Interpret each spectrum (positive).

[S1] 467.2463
127.039 4 C6H7O3+
163.092 4
252.170 5 C13H22N3O2+
282.150 5
318.220 11
319.218 4
346.137 4
362.203 23
363.206 7
379.276 5
380.217 6 C19H30N3O5+ (C3H5NO2 lost)
405.247 4
423.257 10
425.240 15 C20H33N4O6+ (C2H2O lost)
426.246 5
449.237 5 C22H33N4O6+ (H2O lost)
467.250 100 precursor
ID: Ion formula probably C22H35N4O7+. A better scan would help confirm this. Elutes at 151 s.
Ranked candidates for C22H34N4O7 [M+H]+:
CC(=O)NC(CCCCN=c1ccn(CCCCC(NC(C)=O)C(=O)O)c(C)c1O)C(=O)O, p=19%
other, p=81%

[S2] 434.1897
72.083 5
84.081 5 C5H10N+
112.039 10 C5H6NO2+
112.112 5 C7H14N+
127.087 19 C6H11N2O+
146.026 5
150.005 6
159.059 5 C6H11N2OS+
169.097 70 C8H13N2O2+
170.099 5
183.115 7
198.162 7
200.081 5
201.069 41
202.076 4 C6H12N5OS+
203.063 4 C11H11N2S+
215.087 5
235.054 8 C11H11N2O2S+ (C6H21N3O2S lost)
240.171 9 C12H22N3O2+ (C5H10N2O2S2 lost)
257.197 13 C12H25N4O2+ (C5H7NO2S2 lost)
266.096 4 C12H16N3O2S+ (C5H16N2O2S lost)
267.179 7
272.142 15 C12H22N3O2S+ (C5H10N2O2S lost)
289.172 10
305.117 5
306.129 14
323.158 18 C12H27N4O2S2+ (C5H5NO2 lost)
324.160 7
325.157 6
347.157 6 C14H27N4O2S2+ (C3H5NO2 lost)
350.168 5 C13H28N5O2S2+ (C4H4O2 lost)
374.169 7 C15H28N5O2S2+ (C2H4O2 lost)
375.151 4 C15H27N4O3S2+ (C2H5NO lost)
392.175 14
416.178 10 C17H30N5O3S2+ (H2O lost)
434.188 100 precursor
ID: Ion C17H32N5O4S2+, likely [M+H]+ of C17H31N5O4S2; structure open. Elutes at 25 s.

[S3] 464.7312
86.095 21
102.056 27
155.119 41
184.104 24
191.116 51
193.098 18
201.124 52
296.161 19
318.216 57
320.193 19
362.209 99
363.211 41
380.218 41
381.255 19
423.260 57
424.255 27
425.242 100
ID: Small ions: 155.119 C8H15N2O+, 102.056 C4H8NO2+. No formula scored well. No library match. Elutes at 155 s.

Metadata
Species: Mus musculus
Mass spectrometer: maXis
This injection: latitude and longitude as deposited: 34.15 N, 118.14 W; time: post-injection day 10; extract: 50% methanol; method: C18 UHPLC maXis positive; treatment: control (no stimulation); genotype: TH-Cre; material: cecal content
Project: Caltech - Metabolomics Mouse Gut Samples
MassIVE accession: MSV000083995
